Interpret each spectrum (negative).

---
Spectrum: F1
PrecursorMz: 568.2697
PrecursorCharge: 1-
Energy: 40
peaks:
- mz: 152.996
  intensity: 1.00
  annotation: "C3H6O5P-"
- mz: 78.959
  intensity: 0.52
  annotation: "O3P-"
- mz: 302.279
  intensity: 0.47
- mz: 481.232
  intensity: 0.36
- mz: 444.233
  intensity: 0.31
  annotation: "C25H35NO4P-"
- mz: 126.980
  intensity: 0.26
  annotation: "CH4O5P-"
- mz: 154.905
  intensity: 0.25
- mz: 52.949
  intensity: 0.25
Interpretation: Tentatively the lipid LPS 22:6 (C28H44NO9P, [M-H]-). RT 949 s.

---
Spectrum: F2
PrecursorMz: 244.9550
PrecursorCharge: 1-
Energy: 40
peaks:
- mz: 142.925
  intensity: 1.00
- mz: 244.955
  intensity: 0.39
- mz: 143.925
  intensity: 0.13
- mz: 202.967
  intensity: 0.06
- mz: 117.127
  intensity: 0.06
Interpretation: Likely inorganic or metal-containing ion. RT 958 s.

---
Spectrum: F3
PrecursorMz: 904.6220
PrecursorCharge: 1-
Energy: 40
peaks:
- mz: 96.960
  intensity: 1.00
  annotation: "HO4S-"
- mz: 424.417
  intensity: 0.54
  annotation: "C27H54NO2-"
- mz: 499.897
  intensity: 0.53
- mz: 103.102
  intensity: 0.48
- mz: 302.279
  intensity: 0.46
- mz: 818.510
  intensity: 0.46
  annotation: "C42H76NO12S- (C6H14 lost)"
- mz: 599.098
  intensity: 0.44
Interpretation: Tentative composition C48H90NO12S-. RT 962 s.

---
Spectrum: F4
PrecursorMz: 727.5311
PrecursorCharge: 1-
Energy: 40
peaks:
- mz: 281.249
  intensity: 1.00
  annotation: "C18H33O2-"
- mz: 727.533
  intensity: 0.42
  annotation: "C41H76O8P- precursor"
- mz: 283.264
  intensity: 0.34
  annotation: "C18H35O2-"
- mz: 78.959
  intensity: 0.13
  annotation: "O3P-"
- mz: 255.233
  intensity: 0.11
  annotation: "C16H31O2-"
- mz: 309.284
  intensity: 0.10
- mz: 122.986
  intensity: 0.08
  annotation: "C2H4O4P-"
- mz: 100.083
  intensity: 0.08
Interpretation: Tentative composition C41H76O8P-. RT 971 s.

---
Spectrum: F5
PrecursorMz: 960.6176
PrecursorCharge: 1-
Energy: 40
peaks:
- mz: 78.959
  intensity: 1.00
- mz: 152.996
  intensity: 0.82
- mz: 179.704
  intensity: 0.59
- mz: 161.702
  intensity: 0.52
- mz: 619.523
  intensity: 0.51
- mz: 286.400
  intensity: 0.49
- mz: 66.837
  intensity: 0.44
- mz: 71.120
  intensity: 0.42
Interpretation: Composition C48H90F3NO12P-; not identified further. This ion alone may not settle the call. Much of the strong signal is not assigned to this ion. RT 975 s.

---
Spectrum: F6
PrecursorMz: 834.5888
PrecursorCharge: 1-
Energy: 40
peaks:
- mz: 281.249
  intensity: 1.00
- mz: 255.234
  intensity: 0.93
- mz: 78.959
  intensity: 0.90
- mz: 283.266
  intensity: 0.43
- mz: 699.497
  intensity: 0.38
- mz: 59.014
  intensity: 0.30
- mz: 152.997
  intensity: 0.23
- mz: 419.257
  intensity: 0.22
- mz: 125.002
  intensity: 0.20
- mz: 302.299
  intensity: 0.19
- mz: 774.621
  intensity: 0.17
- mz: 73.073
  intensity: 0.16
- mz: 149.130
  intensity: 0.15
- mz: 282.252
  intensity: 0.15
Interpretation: No annotation. RT 980 s.

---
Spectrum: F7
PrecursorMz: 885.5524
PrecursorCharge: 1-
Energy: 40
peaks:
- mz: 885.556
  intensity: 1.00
  annotation: "C47H82O13P- precursor"
- mz: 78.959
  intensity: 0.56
  annotation: "O3P-"
- mz: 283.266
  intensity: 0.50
  annotation: "C18H35O2-"
- mz: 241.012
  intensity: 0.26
  annotation: "C6H10O8P-"
- mz: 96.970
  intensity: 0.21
  annotation: "H2O4P-"
- mz: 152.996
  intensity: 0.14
  annotation: "C3H6O5P-"
- mz: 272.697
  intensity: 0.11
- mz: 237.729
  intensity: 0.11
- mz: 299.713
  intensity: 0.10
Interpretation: Likely the lipid PI 38:4 (C47H83O13P, [M-H]-). RT 998 s.

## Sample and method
Species: Mus musculus
Instrument: Thermo Q Exactive HF hybrid Orbitrap
Study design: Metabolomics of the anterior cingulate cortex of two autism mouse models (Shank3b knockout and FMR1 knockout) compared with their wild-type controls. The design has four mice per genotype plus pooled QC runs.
Material: anterior cingulate cortex
Genotype: FMR1 knockout
Run details: sample source: Anterior Cingulate Cortex; chromatography: Reversed phase; Thermo Hypersil GOLD aQ (100 x 2.1mm,1.9um); treatment: KO
Project: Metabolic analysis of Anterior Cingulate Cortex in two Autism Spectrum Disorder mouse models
